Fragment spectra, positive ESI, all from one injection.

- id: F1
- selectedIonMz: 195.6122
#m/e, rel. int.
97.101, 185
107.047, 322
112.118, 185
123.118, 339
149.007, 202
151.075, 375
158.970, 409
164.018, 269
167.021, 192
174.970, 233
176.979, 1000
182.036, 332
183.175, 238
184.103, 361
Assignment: No formula scored well. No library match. Elutes at 5.7 min.

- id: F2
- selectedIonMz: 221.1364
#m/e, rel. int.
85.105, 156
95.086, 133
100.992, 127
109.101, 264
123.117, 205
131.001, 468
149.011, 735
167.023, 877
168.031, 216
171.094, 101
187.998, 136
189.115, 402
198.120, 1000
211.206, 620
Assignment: Small ions: 95.086 C7H11+. No formula scored well. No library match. Elutes at 6.5 min.

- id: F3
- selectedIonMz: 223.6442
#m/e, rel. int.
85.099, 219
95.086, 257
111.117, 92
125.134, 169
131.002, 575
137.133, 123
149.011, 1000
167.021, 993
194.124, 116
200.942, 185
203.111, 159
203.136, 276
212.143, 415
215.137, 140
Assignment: No formula scored well. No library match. Elutes at 7.1 min.

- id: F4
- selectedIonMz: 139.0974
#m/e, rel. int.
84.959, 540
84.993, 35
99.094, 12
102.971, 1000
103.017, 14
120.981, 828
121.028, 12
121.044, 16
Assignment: Best ion formula, uncertain: C6H11N4+. Much of the strong signal is not assigned to this ion. Elutes at 10.0 min.

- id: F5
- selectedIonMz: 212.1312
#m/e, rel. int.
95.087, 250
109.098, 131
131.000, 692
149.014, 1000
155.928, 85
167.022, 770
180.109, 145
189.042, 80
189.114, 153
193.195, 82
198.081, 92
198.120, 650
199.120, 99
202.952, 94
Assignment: Small ions: 95.087 C7H11+. No formula scored well. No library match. Elutes at 6.5 min.

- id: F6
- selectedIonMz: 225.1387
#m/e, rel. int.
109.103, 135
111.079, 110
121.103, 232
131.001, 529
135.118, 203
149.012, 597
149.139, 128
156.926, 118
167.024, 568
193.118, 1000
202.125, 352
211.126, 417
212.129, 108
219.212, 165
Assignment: Small ions: 149.139 C5H17N4O+, 135.118 C10H15+, 121.103 C9H13+. No formula scored well. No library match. Elutes at 6.7 min.

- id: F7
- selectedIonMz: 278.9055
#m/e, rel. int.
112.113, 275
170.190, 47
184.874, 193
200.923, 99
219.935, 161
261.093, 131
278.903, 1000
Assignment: No formula scored well. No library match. Elutes at 8.6 min.

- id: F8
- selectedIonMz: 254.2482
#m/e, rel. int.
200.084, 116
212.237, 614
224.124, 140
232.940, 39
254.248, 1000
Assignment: Best ion formula, uncertain: C16H32NO+. (p = 0.81). Elutes at 9.9 min.
Assigned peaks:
  212.237 C14H30N+ loss of C2H2O
  254.248 C16H32NO+ precursor

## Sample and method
Sample origin: Homo sapiens
Acquired on: maXis
Clinical group: healthy
Material: facial skin swab
Method: C18 reverse phase, ESI positive, maXis
Extract: ethanol-water 1:1
Dataset: Shiseido skin samples
Keywords: skin, beauty products
Repository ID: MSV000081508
